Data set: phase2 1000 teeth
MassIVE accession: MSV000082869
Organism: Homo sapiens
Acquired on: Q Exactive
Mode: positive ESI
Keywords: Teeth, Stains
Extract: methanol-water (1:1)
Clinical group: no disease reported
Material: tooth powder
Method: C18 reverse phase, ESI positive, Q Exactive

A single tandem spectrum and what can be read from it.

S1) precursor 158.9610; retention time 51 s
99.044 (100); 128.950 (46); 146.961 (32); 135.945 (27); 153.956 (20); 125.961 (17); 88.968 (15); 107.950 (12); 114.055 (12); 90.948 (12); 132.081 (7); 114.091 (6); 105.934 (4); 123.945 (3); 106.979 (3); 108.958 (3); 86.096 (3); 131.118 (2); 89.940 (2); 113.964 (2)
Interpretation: Likely inorganic or metal-containing ion.
